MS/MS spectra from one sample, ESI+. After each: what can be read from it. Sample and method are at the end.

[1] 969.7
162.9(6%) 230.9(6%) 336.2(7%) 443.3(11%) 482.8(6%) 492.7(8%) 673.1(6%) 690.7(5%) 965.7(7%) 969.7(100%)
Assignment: The ion is C48H98NaO17+. Another ion of the same compound would help confirm this. Observed at 6.4 min.

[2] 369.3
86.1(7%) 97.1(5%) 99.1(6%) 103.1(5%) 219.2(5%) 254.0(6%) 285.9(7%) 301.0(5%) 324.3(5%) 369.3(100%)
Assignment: Tentative composition C22H41O4+. This scan alone may not settle the call. Observed at 7.2 min.

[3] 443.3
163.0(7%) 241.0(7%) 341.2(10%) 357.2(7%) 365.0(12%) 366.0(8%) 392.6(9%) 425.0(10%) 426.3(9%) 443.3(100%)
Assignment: The ion is C23H48NaO6+. Another ion of the same compound would help confirm this. Observed at 6.5 min.

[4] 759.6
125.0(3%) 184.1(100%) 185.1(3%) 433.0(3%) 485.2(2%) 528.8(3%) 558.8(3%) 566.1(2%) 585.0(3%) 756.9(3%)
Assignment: Tentative composition C41H80N2O8P+. Another ion of the same compound would help confirm this. Estimated probability 0.64. Observed at 6.8 min.

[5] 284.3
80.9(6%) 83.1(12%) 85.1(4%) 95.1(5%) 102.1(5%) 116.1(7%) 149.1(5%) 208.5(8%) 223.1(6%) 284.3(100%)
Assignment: Tentative composition C18H38NO+. This scan alone may not settle the call. Observed at 7.6 min.

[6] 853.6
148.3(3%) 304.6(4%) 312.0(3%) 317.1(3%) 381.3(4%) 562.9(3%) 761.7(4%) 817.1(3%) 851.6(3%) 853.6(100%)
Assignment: The ion is C42H86NaO15+. Another ion of the same compound would help confirm this. Observed at 5.9 min.

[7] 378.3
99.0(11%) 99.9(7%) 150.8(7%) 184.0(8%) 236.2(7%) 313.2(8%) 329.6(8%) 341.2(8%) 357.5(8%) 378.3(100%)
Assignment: The ion is C22H45NNaO2+. Another ion of the same compound would help confirm this. Observed at 7.0 min.

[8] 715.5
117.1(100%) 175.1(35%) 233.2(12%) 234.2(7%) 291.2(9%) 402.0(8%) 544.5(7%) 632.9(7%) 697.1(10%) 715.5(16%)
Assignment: [M+H]+ of C36H74O13, probably PPG (12), CC(O)COC(C)COC(C)COC(C)COC(C)COC(C)COC(C)COC(C)COC(C)COC(C)COC(C)COC(C)CO. This scan alone may not settle the call. Estimated probability 0.74. Observed at 5.4 min.
Ranked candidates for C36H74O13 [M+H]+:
- PPG (12), CC(O)COC(C)COC(C)COC(C)COC(C)COC(C)COC(C)COC(C)COC(C)COC(C)COC(C)COC(C)CO, p=74%
- something else, p=26%

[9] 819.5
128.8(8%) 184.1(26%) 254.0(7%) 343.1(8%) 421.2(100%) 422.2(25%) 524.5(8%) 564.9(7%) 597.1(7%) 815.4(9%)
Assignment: The ion is C36H78NaO14P2+. This scan alone may not settle the call. Estimated probability 0.95. Observed at 5.9 min.

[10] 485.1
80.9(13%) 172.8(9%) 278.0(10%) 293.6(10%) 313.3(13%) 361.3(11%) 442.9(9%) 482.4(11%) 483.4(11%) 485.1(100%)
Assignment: Tentative composition C23H21F3N2NaO3S+. Another ion of the same compound would help confirm this. Observed at 6.8 min.

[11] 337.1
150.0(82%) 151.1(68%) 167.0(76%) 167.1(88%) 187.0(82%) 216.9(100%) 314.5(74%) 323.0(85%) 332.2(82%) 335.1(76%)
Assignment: Tentative composition C20H18O3P+. May be an in-source fragment. Observed at 6.1 min.

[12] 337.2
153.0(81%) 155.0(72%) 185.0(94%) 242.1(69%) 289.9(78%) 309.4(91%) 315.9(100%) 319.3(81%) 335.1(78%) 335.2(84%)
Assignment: The ion is C18H34NaO4+. Another ion of the same compound would help confirm this. Observed at 5.4 min.

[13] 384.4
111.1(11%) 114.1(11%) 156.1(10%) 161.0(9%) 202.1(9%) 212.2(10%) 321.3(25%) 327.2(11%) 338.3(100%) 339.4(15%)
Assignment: The ion is C23H46NO3+. This scan alone may not settle the call. Observed at 7.6 min.

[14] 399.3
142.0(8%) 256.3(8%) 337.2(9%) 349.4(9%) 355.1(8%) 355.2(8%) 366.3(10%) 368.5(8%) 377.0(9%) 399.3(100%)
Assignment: Tentative composition C21H44NaO5+. Another ion of the same compound would help confirm this. Observed at 6.5 min.

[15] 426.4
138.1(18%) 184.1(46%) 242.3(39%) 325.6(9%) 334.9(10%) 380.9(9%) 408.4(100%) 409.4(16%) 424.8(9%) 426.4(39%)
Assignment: The ion is C26H52NO3+. This scan alone may not settle the call. Observed at 7.7 min.

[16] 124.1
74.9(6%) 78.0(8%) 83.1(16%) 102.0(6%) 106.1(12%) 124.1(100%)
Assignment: Tentative composition C6H10N3+. This scan alone may not settle the call. Observed at 7.6 min.

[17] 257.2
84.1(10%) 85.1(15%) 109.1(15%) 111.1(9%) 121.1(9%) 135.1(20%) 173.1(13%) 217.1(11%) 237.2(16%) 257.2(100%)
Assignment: The ion is C16H33O2+. This scan alone may not settle the call. Observed at 7.5 min.

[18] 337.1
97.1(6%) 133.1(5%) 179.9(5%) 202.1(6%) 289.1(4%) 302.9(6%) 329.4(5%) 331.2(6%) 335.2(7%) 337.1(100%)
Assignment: The ion is C18H18NaO5+. Another ion of the same compound would help confirm this. Observed at 5.8 min.

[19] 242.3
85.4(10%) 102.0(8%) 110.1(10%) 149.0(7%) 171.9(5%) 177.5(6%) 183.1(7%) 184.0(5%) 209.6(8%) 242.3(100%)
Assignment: The ion is C16H36N+. This scan alone may not settle the call. Observed at 6.7 min.

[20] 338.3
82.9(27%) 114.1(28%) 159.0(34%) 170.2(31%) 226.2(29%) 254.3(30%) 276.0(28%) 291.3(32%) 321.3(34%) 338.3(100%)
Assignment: Tentative composition C22H44NO+. This scan alone may not settle the call. Observed at 7.0 min.

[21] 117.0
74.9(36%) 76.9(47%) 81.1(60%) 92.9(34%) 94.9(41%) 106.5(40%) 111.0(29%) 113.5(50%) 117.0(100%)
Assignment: Reads as inorganic or metal-containing ion. This scan alone may not settle the call. Estimated probability 0.50. Observed at 7.9 min.

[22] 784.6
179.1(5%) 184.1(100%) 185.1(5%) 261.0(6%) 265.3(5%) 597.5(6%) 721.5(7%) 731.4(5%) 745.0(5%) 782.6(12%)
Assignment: Ion C44H83NO8P+, likely [M+H]+ of C44H82NO8P; structure open. This scan alone may not settle the call. Estimated probability 0.91. Observed at 7.0 min.

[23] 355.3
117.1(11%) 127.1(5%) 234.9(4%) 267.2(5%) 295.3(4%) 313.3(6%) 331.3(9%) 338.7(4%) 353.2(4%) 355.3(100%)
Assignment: Tentative composition C21H39O4+. This scan alone may not settle the call. Observed at 6.6 min.

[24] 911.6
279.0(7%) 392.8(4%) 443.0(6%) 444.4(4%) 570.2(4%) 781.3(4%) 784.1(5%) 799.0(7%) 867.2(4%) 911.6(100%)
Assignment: Tentative composition C45H92NaO16+. Another ion of the same compound would help confirm this. Observed at 6.2 min.

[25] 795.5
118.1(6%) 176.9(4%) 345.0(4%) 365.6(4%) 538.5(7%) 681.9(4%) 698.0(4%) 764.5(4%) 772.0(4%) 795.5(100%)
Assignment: Tentative composition C39H80NaO14+. Another ion of the same compound would help confirm this. Observed at 5.7 min.

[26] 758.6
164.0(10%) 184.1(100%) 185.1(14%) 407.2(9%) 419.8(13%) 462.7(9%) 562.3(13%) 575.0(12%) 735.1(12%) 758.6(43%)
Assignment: Probably PC 34:2, C42H80NO8P, as [M+H]+. This scan alone may not settle the call. Estimated probability 0.88. Observed at 6.0 min.

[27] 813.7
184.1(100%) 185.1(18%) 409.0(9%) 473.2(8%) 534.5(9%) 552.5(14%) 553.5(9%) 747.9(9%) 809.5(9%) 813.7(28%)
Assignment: The ion is C47H94N2O6P+. This scan alone may not settle the call. Observed at 6.7 min.

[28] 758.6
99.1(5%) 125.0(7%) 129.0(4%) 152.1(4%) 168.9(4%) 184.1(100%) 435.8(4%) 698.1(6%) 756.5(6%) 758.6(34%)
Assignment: Probably PC 34:2, C42H80NO8P, as [M+H]+. This scan alone may not settle the call. Estimated probability 0.89. Observed at 6.6 min.

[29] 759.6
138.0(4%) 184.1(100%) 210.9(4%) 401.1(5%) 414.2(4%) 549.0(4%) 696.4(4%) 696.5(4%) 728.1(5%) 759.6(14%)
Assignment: Tentatively the lipid SM 40:6;O2 (C45H81N2O6P, [M+H-H2O]+). This scan alone may not settle the call. Estimated probability 0.56. Observed at 6.7 min.

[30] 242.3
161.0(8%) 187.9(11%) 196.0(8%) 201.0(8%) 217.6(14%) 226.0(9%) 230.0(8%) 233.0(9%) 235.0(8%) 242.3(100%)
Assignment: Tentative composition C16H36N+. This scan alone may not settle the call. Observed at 5.8 min.

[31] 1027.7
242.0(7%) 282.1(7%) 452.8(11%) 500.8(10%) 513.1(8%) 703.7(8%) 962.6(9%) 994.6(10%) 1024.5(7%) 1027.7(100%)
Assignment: Tentative composition C51H104NaO18+. Another ion of the same compound would help confirm this. Observed at 6.6 min.

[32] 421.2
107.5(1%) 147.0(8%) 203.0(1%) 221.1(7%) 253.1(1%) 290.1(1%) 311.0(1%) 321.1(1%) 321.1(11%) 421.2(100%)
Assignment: Tentatively Tri(butoxyethyl)phosphate, CCCCOCCOP(=O)(OCCOCCCC)OCCOCCCC (C18H39O7P, [M+Na]+). This scan alone may not settle the call. Estimated probability 0.50. Observed at 5.9 min.
Ranked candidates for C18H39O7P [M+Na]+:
- Tri(butoxyethyl)phosphate, CCCCOCCOP(=O)(OCCOCCCC)OCCOCCCC, p=55%
- something else, p=45%

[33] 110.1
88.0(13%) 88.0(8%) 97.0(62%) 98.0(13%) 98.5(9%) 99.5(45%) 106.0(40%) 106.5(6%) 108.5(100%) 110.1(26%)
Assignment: Tentative composition C5H8N3+. This scan alone may not settle the call. Observed at 8.0 min.

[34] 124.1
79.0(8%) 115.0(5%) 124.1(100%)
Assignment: The ion is C6H10N3+. This scan alone may not settle the call. Observed at 7.0 min.

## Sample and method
Mass spectrometer: impact
Study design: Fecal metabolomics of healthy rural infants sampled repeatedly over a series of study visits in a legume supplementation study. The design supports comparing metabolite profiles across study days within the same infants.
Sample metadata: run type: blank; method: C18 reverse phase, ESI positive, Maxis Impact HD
Dataset: Malawi Legume Study
Tags: Stool, metabolomics
Repository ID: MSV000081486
